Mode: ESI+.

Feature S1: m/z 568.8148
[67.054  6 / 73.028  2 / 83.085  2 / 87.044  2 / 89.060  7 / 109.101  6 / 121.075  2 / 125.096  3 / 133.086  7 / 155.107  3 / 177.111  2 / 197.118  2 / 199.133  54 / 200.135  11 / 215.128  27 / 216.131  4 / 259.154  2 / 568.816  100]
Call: Low-mass fragments fit 155.107 C9H15O2+, 133.086 C6H13O3+, 109.101 C8H13+, 89.060 C4H9O2+, 67.054 C5H7+. Formula: undetermined. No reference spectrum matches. RT 838 s.

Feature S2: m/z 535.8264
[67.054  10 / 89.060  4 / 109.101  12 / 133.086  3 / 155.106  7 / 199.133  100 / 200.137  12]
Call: Low-mass fragments fit 109.101 C8H13+, 67.054 C5H7+. Formula: undetermined. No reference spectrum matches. RT 875 s.

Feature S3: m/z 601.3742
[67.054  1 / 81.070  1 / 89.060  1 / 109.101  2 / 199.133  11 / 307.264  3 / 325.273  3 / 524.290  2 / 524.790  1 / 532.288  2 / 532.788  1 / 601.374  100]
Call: Ranked ion formulas (unconfirmed): C35H53O8+ (score 0.68, explains 69%). The first would be C35H52O8 as [M+H]+. Under C35H53O8+: assigned ions: 325.273 C20H37O3+, 307.264 C20H35O2+, 199.133 C11H19O3+, 109.101 C8H13+, 81.070 C6H9+, 67.054 C5H7+. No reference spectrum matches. RT 1143 s.

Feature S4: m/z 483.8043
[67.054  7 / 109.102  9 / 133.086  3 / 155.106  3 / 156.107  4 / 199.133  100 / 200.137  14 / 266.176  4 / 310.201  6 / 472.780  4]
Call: Low-mass fragments fit 109.102 C8H13+, 67.054 C5H7+. Formula: undetermined. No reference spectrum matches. RT 866 s.

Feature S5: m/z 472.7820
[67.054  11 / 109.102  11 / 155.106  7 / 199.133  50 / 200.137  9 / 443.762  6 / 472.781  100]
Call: Low-mass fragments fit 109.102 C8H13+, 67.054 C5H7+. Formula: undetermined. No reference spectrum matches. RT 866 s.

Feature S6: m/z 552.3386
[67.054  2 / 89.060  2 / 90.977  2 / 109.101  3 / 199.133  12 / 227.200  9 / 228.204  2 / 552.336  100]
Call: Ranked ion formulas (unconfirmed): C26H50NO11+ (score 0.71, explains 80%). Under C26H50NO11+: assigned ions: 227.200 C14H27O2+, 199.133 C11H19O3+, 109.101 C8H13+, 89.060 C4H9O2+, 67.054 C5H7+. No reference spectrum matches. RT 1107 s.

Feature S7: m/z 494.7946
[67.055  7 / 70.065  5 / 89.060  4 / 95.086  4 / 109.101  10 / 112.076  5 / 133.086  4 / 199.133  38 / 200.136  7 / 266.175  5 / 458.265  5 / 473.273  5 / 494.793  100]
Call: Low-mass fragments fit 133.086 C6H13O3+, 112.076 C6H10NO+, 109.101 C8H13+, 95.086 C7H11+, 89.060 C4H9O2+, 70.065 C4H8N+, 67.055 C5H7+. Formula: undetermined. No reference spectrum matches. RT 866 s.

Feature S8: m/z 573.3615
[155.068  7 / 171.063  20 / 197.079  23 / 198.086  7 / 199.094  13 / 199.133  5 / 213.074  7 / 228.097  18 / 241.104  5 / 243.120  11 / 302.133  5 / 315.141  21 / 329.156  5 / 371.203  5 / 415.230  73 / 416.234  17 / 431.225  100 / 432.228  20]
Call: C28H54NaO10+; most likely C28H54O10 as [M+Na]+. No structure assigned. Estimated probability 0.85. RT 1098 s.
Possible structures for C28H54O10 [M+Na]+ (probability): CCCCCCCCC1OOC(CCCCCCCC(=O)OCCOCCOCCOCCOCCO)O1 (in silico) 22%; other 78%
Peaks: 155.068 C6H12NaO3+; 171.063 C6H12NaO4+; 197.079 C8H14NaO4+; 199.094 C8H16NaO4+; 199.133 C11H19O3+; 213.074 C8H14NaO5+; 241.104 C10H18NaO5+; 243.120 C10H20NaO5+; 315.141 C13H24NaO7+; 329.156 C14H26NaO7+; 371.203 C17H32NaO7+; 415.230 C19H36NaO8+; 431.225 C19H36NaO9+

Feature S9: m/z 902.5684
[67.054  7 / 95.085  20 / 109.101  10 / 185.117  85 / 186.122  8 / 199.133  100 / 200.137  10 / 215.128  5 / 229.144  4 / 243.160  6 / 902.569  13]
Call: Low-mass fragments fit 109.101 C8H13+, 95.085 C7H11+, 67.054 C5H7+. Formula: undetermined. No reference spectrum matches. RT 844 s.

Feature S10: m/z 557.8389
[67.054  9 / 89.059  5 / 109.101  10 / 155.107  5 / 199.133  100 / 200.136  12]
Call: Low-mass fragments fit 109.101 C8H13+, 67.054 C5H7+. Formula: undetermined. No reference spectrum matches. RT 877 s.

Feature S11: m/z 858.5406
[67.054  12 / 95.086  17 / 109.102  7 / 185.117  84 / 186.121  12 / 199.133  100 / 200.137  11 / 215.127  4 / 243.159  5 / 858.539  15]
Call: Low-mass fragments fit 109.102 C8H13+, 95.086 C7H11+, 67.054 C5H7+. Formula: undetermined. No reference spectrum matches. RT 844 s.

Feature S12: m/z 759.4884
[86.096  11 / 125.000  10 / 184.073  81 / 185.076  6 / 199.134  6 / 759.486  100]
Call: Low-mass fragments fit 86.096 C5H12N+. Ranked ion formulas (unconfirmed): C43H72N2O5PS+ (score 0.10, explains 100%). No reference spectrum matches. RT 1012 s.

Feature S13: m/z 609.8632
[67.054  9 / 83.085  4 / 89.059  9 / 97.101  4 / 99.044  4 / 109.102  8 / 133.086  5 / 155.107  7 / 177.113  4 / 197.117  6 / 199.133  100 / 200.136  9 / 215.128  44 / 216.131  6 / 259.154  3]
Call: Low-mass fragments fit 155.107 C9H15O2+, 133.086 C6H13O3+, 109.102 C8H13+, 89.059 C4H9O2+, 67.054 C5H7+. Formula: undetermined. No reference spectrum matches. RT 839 s.

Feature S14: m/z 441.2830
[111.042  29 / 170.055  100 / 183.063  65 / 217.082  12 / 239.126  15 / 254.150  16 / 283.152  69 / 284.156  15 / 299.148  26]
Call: Ranked ion formulas (unconfirmed): C22H42NaO7+ (score 0.16, explains 86%). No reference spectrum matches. RT 1084 s.

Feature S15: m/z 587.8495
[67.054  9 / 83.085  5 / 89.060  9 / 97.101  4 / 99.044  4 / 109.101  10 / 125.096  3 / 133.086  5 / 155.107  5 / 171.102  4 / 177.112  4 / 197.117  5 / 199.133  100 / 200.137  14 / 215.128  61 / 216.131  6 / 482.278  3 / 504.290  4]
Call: Low-mass fragments fit 109.101 C8H13+, 89.060 C4H9O2+, 67.054 C5H7+. Formula: undetermined. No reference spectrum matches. RT 837 s.

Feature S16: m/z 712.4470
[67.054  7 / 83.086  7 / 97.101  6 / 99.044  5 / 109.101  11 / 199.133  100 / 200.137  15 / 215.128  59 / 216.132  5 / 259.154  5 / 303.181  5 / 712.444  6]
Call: Low-mass fragments fit 109.101 C8H13+, 97.101 C7H13+, 83.086 C6H11+, 67.054 C5H7+. Formula: undetermined. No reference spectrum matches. RT 822 s.

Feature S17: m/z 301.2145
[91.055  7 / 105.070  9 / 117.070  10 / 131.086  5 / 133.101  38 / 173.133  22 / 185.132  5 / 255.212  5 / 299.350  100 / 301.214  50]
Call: Low-mass fragments fit 133.101 C10H13+, 117.070 C9H9+, 105.070 C8H9+, 91.055 C7H7+. Formula: undetermined. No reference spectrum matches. RT 1006 s.

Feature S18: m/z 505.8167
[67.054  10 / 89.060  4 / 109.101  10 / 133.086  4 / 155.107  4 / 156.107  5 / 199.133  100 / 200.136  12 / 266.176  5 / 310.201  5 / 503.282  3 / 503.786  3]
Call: Low-mass fragments fit 109.101 C8H13+, 67.054 C5H7+. Formula: undetermined. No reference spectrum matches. RT 867 s.

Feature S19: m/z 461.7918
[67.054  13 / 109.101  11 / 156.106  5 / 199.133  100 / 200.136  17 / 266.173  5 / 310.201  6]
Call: Low-mass fragments fit 109.101 C8H13+, 67.054 C5H7+. Formula: undetermined. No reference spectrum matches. RT 864 s.

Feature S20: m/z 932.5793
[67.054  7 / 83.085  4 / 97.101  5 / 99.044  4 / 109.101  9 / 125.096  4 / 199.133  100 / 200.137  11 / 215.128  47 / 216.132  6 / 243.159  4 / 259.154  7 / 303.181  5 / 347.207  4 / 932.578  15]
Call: Low-mass fragments fit 109.101 C8H13+, 67.054 C5H7+. Formula: undetermined. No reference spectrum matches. RT 831 s.

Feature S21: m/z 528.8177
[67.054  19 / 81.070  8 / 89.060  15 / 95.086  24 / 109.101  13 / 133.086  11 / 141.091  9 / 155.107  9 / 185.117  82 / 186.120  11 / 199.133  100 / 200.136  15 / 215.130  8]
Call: Low-mass fragments fit 155.107 C9H15O2+, 133.086 C6H13O3+, 109.101 C8H13+, 95.086 C7H11+, 89.060 C4H9O2+, 81.070 C6H9+, 67.054 C5H7+. Formula: undetermined. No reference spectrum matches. RT 849 s.

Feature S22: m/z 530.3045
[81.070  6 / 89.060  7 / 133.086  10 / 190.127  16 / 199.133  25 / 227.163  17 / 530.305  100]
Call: Low-mass fragments fit 89.060 C4H9O2+, 81.070 C6H9+. Formula: undetermined. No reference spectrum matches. RT 931 s.

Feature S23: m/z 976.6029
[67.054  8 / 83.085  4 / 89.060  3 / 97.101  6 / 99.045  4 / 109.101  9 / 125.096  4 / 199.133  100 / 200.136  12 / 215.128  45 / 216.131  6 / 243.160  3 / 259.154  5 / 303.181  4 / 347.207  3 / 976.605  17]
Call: Low-mass fragments fit 109.101 C8H13+, 97.101 C7H13+, 67.054 C5H7+. Formula: undetermined. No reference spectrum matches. RT 833 s.

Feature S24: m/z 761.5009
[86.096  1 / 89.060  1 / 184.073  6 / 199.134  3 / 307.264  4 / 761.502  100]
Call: Low-mass fragments fit 89.060 C4H9O2+, 86.096 C5H12N+. Formula: undetermined. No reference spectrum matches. RT 997 s.

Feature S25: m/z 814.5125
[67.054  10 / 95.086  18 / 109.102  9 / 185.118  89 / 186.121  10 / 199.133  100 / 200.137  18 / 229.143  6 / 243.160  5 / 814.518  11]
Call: Low-mass fragments fit 109.102 C8H13+, 95.086 C7H11+, 67.054 C5H7+. Formula: undetermined. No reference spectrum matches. RT 842 s.

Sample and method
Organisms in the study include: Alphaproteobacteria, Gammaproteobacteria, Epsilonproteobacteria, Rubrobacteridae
Instrument: maXis
Preparation in this study: Cultures (100 mL, mostly ASW/HD 1:10) grown 3-5 days; biomass extracted with acetone, reconstituted in acetonitrile; UPLC C18 column, positive ESI, Bruker maXis HD QToF, data-dependent MS/MS.
Sample: extract: acetone extract of biomass; method: C18 reversed phase, positive ESI, maXis QToF; material: bacterial cells
Project: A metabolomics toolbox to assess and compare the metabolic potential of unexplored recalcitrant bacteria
